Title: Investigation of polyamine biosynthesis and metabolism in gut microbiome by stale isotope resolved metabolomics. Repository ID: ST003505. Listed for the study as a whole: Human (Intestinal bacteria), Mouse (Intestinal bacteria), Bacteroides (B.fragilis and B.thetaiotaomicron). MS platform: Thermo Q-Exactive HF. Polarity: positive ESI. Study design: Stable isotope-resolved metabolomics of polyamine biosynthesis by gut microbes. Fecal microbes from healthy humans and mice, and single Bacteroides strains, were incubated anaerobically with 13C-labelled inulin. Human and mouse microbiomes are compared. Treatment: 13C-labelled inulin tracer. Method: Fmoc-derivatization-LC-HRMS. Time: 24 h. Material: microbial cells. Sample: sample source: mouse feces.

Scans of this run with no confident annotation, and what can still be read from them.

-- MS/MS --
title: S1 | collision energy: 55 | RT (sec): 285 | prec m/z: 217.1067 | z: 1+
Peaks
55.055 | 78 (C4H7+ (C6H10O5 lost))
59.050 | 8 (C3H7O+ (C7H10O4 lost))
67.055 | 6 (C5H7+ (C5H10O5 lost))
83.050 | 100 (C5H7O+ (C5H10O4 lost))
87.045 | 9 (C4H7O2+ (C6H10O3 lost))
89.024 | 7 (C3H5O3+ (C7H12O2 lost))
99.044 | 7 (C5H7O2+ (C5H10O3 lost))
101.060 | 31 (C5H9O2+ (C5H8O3 lost))
111.044 | 71 (C6H7O2+ (C4H10O3 lost))
113.060 | 18 (C6H9O2+ (C4H8O3 lost))
127.075 | 15 (C7H11O2+ (C3H6O3 lost))
128.013 | 6
129.055 | 37 (C6H9O3+ (C4H8O2 lost))
129.069 | 11
155.070 | 63 (C8H11O3+ (C2H6O2 lost))
156.073 | 5
173.081 | 20 (C8H13O4+ (C2H4O lost))
199.014 | 7
Result: C10H17O5+; most likely C10H16O5 as [M+H]+. No structure assigned. Confidence 0.87.
Chance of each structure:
0.30 Lactone G (AA-DEG), O=C1CCCCC(=O)OCCOCCO1 as [M+H]+
0.14 bis(2-hydroxyethyl) hexanedioate, O=C(CCCCC(=O)OCCO)OCCO as [M+H-H2O]+
0.56 not listed

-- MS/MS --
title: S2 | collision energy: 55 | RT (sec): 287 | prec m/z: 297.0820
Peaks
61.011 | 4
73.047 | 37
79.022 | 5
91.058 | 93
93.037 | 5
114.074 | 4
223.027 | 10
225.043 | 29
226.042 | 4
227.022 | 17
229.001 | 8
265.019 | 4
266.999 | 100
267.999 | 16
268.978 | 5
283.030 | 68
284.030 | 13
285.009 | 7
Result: Reads as siloxane background ion. Confidence 0.95.

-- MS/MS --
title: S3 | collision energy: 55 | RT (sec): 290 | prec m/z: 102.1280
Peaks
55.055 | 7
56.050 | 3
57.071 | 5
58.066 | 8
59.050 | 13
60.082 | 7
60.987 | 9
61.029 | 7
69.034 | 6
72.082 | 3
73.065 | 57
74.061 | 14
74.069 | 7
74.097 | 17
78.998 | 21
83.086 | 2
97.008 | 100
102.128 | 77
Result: Ion formula probably C6H16N+. This spectrum alone may not be enough to confirm it. Much of the strong signal is not assigned to this ion.

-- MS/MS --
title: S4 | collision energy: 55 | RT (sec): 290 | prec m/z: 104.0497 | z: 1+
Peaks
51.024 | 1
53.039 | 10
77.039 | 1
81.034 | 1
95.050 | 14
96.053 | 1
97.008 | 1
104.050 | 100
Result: Composition C7H6N+; not identified further.

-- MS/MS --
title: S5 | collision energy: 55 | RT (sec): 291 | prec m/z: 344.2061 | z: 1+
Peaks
55.055 | 5 (C4H7+)
57.034 | 5 (C3H5O+)
61.029 | 6 (C2H5O2+)
62.980 | 3
69.034 | 63 (C4H5O+)
70.066 | 8
83.050 | 24 (C5H7O+)
85.029 | 10 (C4H5O2+)
91.055 | 5 (C7H7+)
107.086 | 100 (C8H11+)
108.089 | 5
111.044 | 7 (C6H7O2+)
126.124 | 4
129.055 | 6 (C6H9O3+)
135.080 | 48 (C9H11O+)
138.975 | 4
158.170 | 4
249.744 | 5
Result: C17H30NO6+; most likely C17H26O6 as [M+NH4]+. No structure assigned. Confidence 0.85.

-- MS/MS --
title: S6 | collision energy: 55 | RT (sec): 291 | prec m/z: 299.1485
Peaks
55.019 | 6 (C3H3O+)
55.055 | 13 (C4H7+)
57.034 | 14 (C3H5O+)
61.029 | 7 (C2H5O2+)
69.034 | 79 (C4H5O+)
83.050 | 24 (C5H7O+)
85.029 | 26 (C4H5O2+)
91.054 | 8 (C7H7+)
91.058 | 6
105.070 | 12 (C8H9+ (C7H14O6 lost))
107.086 | 100 (C8H11+ (C7H12O6 lost))
108.089 | 8
109.065 | 7 (C7H9O+ (C8H14O5 lost))
111.044 | 7 (C6H7O2+ (C9H16O4 lost))
135.080 | 15 (C9H11O+ (C6H12O5 lost))
266.999 | 6
268.996 | 10
283.030 | 6
Result: C15H23O6+; most likely C15H22O6 as [M+H]+. No structure assigned. Confidence 0.87.

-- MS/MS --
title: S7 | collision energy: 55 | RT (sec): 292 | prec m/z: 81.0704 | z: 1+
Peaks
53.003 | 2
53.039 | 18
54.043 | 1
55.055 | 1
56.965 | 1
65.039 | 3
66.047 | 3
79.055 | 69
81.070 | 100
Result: Neutral losses: C2H4 to 53.039. By mass alone: 79.055 C6H7+. No formula scored well. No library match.

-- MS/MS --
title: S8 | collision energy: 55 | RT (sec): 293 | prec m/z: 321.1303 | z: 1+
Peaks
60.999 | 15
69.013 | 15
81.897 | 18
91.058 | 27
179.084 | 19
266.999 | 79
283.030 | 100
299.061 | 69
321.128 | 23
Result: Composition C15H22NaO6+; not identified further. This ion alone may not settle the call. Much of the strong signal is not assigned to this ion.

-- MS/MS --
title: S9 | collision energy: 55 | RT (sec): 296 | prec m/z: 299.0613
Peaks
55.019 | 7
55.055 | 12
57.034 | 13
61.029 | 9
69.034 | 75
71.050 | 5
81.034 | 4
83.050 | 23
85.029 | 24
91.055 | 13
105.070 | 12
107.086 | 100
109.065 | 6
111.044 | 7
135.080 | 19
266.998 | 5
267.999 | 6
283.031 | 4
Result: By mass alone: 91.055 C7H7+, 85.029 C4H5O2+, 83.050 C5H7O+. No formula scored well. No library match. The spectrum may be mixed.

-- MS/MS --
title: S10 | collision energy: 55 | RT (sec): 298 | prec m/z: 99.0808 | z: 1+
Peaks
53.039 | 4
55.055 | 19 (C4H7+ (C2H4O lost))
57.034 | 5 (C3H5O+ (C3H6 lost))
69.071 | 1
79.055 | 26
81.070 | 100 (C6H9+ (H2O lost))
82.074 | 5
99.081 | 16 (C6H11O+ (precursor))
Result: C6H11O+; most likely C6H10O as [M+H]+. No structure assigned. Confidence 0.79.
Chance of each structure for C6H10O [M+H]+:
0.25 Cyclohexanone, O=C1CCCCC1
0.08 3-methylcyclopentanone, CC1CCC(=O)C1
0.07 4-hexen-3-one, CC=CC(=O)CC
0.60 not listed

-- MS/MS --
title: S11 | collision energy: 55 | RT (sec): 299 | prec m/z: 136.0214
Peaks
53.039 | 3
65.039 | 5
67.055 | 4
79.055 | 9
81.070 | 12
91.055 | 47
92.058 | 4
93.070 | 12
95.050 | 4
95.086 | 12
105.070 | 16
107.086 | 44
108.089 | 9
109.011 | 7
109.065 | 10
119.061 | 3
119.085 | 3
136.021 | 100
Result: Ion formula probably C7H6NS+. Much of the strong signal is not assigned to this ion.

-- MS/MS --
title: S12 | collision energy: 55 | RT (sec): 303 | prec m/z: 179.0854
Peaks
72.045 | 31
88.022 | 2
91.055 | 100 (C7H7+ (C7H4 lost))
92.058 | 5
105.070 | 1
119.086 | 2
177.069 | 2
179.085 | 66 (C14H11+ (precursor))
Result: Ion formula probably C14H11+. Confidence 0.71. The spectrum may be mixed.

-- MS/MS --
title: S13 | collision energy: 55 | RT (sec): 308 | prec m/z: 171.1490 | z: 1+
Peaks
55.055 | 35 (C4H7+ (C5H12N2O lost))
57.071 | 3
69.071 | 5 (C5H9+ (C4H10N2O lost))
72.045 | 100 (C3H6NO+ (C6H13N lost))
73.048 | 3
79.055 | 1
83.050 | 1
83.086 | 28 (C6H11+ (C3H8N2O lost))
89.071 | 38 (C3H9N2O+ (C6H10 lost))
156.093 | 1
171.149 | 8 (C9H19N2O+ (precursor))
Result: C9H19N2O+; most likely C9H18N2O as [M+H]+. No structure assigned. Confidence 0.88.
Chance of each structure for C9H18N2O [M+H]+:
0.27 3-Cyclohexyl-1,1-dimethylurea, CN(C)C(=O)NC1CCCCC1
0.73 not listed

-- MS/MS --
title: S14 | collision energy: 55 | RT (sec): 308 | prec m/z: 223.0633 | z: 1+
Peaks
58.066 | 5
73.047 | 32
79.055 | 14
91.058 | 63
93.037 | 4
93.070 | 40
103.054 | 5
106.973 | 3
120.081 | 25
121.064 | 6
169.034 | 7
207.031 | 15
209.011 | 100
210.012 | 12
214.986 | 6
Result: By mass alone: 120.081 C8H10N+, 103.054 C8H7+, 93.070 C7H9+, 79.055 C6H7+. No formula scored well. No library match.

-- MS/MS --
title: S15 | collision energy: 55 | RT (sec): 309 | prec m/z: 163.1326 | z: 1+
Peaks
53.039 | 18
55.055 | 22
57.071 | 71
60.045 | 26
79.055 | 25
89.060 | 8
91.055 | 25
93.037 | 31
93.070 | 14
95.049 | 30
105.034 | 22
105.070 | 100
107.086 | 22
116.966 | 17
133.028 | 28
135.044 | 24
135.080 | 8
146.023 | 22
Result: C8H19O3+; most likely C8H18O3 as [M+H]+. No structure assigned. Much of the strong signal is not assigned to this ion.

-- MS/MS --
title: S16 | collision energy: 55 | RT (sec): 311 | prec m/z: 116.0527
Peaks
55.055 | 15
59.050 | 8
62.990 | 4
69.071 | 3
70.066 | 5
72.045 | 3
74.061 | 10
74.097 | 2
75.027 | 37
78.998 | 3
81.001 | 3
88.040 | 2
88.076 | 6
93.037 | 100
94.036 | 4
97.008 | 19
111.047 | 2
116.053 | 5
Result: Ion formula probably C5H10NS+. Much of the strong signal is not assigned to this ion.

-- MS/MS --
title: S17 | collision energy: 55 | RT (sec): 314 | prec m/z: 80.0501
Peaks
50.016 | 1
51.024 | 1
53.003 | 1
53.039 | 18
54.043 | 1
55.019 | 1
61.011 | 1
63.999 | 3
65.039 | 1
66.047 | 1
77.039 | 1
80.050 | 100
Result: Neutral losses: HCN to 53.039. No formula scored well. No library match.

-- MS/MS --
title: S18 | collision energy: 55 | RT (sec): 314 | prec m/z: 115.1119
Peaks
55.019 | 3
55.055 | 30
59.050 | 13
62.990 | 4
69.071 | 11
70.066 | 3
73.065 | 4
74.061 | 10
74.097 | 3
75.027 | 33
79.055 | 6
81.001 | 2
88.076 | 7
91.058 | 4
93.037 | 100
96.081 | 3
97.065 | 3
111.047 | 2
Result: C7H15O+; most likely C7H14O as [M+H]+. No structure assigned. Much of the strong signal is not assigned to this ion.

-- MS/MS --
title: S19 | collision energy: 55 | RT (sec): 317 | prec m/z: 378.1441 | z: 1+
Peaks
83.061 | 6 (C4H7N2+)
93.045 | 4 (C5H5N2+)
95.061 | 4
110.071 | 63 (C5H8N3+)
111.075 | 2
136.051 | 1
156.077 | 4
177.070 | 1
178.077 | 51 (C14H10+•)
179.085 | 100 (C14H11+ (C7H9N3O4 lost))
180.089 | 9
Result: [M+H]+ of C21H19N3O4; best candidate, uncertain: O=C(NC(Cc1cnc[nH]1)C(=O)O)OCC1c2ccccc2-c2ccccc21. Confidence 0.58.
Chance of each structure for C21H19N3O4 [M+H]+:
0.58 O=C(NC(Cc1cnc[nH]1)C(=O)O)OCC1c2ccccc2-c2ccccc21
0.04 NC(Cc1cnc[nH]1)(C(=O)O)C(=O)OCC1c2ccccc2-c2ccccc21
0.04 O=C(NC(Cc1ccn[nH]1)C(=O)O)OCC1c2ccccc2-c2ccccc21
0.03 O=C(NC(Cn1cccn1)C(=O)O)OCC1c2ccccc2-c2ccccc21
0.31 not listed

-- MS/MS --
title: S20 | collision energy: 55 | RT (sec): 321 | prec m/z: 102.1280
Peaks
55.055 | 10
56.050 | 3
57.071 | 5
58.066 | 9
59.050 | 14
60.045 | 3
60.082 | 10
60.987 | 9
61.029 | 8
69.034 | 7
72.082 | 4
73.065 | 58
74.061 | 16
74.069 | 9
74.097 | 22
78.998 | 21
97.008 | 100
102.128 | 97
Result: Ion formula probably C6H16N+. This spectrum alone may not be enough to confirm it. Much of the strong signal is not assigned to this ion.

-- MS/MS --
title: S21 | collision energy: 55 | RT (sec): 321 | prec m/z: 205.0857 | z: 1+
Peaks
57.071 | 8 (C4H9+ (C8H4O3 lost))
59.991 | 2
65.039 | 15 (C5H5+ (C7H8O3 lost))
88.022 | 5
91.055 | 2
93.034 | 6 (C6H5O+ (C6H8O2 lost))
97.008 | 2
98.036 | 1
111.044 | 4
116.053 | 3
121.028 | 31 (C7H5O2+ (C5H8O lost))
121.040 | 6
122.032 | 2
144.081 | 3
149.023 | 100 (C8H5O3+ (C4H8 lost))
150.027 | 6
188.034 | 2
Result: Likely Monobutyl phthalate, CCCCOC(=O)c1ccccc1C(=O)O or a close isomer (C12H14O4, [M+H-H2O]+). Likely class: Benzene and substituted derivatives. Confidence 0.87.
Chance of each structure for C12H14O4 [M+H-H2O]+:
0.35 Monobutyl phthalate, CCCCOC(=O)c1ccccc1C(=O)O
0.65 not listed

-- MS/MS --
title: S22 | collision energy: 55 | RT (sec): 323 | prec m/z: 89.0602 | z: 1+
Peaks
57.034 | 2
61.029 | 100 (C2H5O2+ (C2H4 lost))
62.032 | 1
71.050 | 2
72.045 | 4
72.938 | 2
87.004 | 2
89.060 | 3 (C4H9O2+ (precursor))
Result: C4H9O2+; most likely C4H8O2 as [M+H]+. No structure assigned. Confidence 0.76.
Chance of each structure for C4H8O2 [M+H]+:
0.41 Ethyl acetate, CCOC(C)=O
0.05 2-methoxy-3-methyloxirane, COC1OC1C
0.04 2-methyloxetan-2-ol, CC1(O)CCO1
0.50 not listed

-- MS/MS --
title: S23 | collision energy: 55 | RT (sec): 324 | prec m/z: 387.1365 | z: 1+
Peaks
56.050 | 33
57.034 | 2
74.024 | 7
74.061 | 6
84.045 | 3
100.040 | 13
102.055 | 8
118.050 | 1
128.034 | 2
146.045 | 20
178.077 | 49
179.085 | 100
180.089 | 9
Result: By mass alone: 102.055 C4H8NO2+, 100.040 C4H6NO2+, 74.061 C3H8NO+, 74.024 C2H4NO2+. No formula scored well. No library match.

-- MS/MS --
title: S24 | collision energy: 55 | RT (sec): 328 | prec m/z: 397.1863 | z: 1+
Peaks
60.056 | 6
70.066 | 36 (C4H8N+)
71.050 | 2
88.076 | 1
112.087 | 3
114.055 | 2
116.071 | 7 (C5H10NO2+)
130.098 | 3
158.093 | 1
175.119 | 2
178.078 | 41 (C14H10+•)
179.085 | 100 (C14H11+)
180.089 | 10
Result: [M+H]+ of C21H24N4O4; best candidate, uncertain: N=C(N)NCCCC(NC(=O)OCC1c2ccccc2-c2ccccc21)C(=O)O. Confidence 0.68.
Chance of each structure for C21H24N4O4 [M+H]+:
0.68 N=C(N)NCCCC(NC(=O)OCC1c2ccccc2-c2ccccc21)C(=O)O
0.04 NC(N)=NCCCC(N)C(=O)OC(=O)OCC1c2ccccc2-c2ccccc21
0.03 NC(=NCCCC(N)C(=O)O)NC(=O)OCC1c2ccccc2-c2ccccc21
0.25 not listed

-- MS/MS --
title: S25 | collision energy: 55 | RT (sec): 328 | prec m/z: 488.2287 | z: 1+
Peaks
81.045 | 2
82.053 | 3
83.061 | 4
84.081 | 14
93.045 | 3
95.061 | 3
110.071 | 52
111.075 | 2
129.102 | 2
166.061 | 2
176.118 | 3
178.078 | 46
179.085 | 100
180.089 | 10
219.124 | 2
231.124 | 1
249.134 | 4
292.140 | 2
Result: By mass alone: 110.071 C5H8N3+, 84.081 C5H10N+. Tentative formulas, best first: C27H30N5O4+ 0.38. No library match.
